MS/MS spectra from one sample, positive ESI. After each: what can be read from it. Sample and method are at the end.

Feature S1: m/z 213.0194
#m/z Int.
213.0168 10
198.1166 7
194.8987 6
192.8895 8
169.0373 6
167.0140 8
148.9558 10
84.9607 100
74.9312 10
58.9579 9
Reads as inorganic or metal-containing ion. Observed at 206 s.

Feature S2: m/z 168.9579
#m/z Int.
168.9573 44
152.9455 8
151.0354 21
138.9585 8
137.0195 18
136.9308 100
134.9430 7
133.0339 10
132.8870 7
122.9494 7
Reads as inorganic or metal-containing ion. Observed at 237 s.

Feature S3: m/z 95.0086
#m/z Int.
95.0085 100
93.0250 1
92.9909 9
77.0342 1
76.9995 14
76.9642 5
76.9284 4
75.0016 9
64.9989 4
Neutral losses: HF to 75.0016, CH2O to 64.9989. Observed at 227 s.

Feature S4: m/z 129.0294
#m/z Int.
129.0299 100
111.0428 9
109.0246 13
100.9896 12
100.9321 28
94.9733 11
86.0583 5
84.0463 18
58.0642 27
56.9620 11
Reads as inorganic or metal-containing ion. A better scan would help confirm this. Observed at 212 s.

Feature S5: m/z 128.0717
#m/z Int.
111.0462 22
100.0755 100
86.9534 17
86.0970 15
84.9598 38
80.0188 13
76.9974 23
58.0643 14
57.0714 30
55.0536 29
Composition C6H10NO2+; not identified further. A better scan would help confirm this. Observed at 216 s.

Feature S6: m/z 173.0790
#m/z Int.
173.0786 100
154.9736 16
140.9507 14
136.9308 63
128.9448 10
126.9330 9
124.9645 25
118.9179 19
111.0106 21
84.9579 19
Reads as inorganic or metal-containing ion. Observed at 215 s.

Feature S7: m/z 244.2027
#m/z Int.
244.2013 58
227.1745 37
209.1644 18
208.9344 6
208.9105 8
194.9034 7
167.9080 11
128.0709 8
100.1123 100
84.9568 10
Neutral losses: NH3 to 227.1745, H2O + NH3 to 209.1644. Formula candidates: C12H26N3O2+ 0.88. If right, neutral C12H25N3O2, [M+H]+. Assuming C12H26N3O2+: fragments: 227.1745 C12H23N2O2+, 209.1644 C12H21N2O+, 128.0709 C6H10NO2+, 100.1123 C6H14N+. Observed at 223 s.

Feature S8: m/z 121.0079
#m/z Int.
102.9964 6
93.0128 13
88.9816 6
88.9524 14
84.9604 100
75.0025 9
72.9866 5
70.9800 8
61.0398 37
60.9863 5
Reads as inorganic or metal-containing ion. A better scan would help confirm this. Observed at 209 s.

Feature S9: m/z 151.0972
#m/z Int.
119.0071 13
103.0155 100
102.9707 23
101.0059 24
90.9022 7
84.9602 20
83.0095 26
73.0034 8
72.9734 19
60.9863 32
Ion C6H15O4+, likely [M+H]+ of C6H14O4; structure open. Much of the strong signal is not assigned to this ion. Observed at 219 s.

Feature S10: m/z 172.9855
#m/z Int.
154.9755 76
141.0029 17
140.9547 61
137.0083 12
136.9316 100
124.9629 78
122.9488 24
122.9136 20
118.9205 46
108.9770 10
Reads as inorganic or metal-containing ion. Observed at 230 s.

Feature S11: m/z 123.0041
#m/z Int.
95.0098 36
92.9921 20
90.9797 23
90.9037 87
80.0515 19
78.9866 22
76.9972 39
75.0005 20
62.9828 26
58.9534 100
Reads as inorganic or metal-containing ion. A better scan would help confirm this. Observed at 240 s.

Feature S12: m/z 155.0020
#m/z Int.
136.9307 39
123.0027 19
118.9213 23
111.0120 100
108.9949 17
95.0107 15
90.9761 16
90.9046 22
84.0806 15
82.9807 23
Neutral losses: CO2 to 111.0120, CH2O2 to 108.9949. Observed at 219 s.

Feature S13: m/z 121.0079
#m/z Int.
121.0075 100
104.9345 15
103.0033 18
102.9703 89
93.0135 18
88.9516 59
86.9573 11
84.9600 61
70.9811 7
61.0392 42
Reads as inorganic or metal-containing ion. Observed at 240 s.

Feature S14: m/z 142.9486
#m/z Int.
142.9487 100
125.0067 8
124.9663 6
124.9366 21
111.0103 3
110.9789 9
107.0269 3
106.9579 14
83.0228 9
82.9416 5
Reads as inorganic or metal-containing ion. Observed at 226 s.

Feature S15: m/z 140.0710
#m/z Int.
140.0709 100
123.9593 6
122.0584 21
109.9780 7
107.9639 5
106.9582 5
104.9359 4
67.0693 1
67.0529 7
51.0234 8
Composition C7H10NO2+; not identified further. Observed at 228 s.

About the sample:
Organism or sample type: Mus musculus
Mass spectrometer: 6545 Q-TOF LC/MS
Preparation in this study: BALF extracted with chloroform-methanol-water (1:3:1); LC-MS/MS on Agilent 6545 Q-TOF, Poroshell 120 SB-C18 column (2.1 x 100 mm, 2.7 um), positive electrospray.
Run details: latitude and longitude as deposited: 40.00 N, 83.02 W; extract: chloroform-methanol-water (1:3:1); treatment: sham; material: bronchoalveolar lavage fluid; health: ARDS (acute respiratory distress syndrome)
Title: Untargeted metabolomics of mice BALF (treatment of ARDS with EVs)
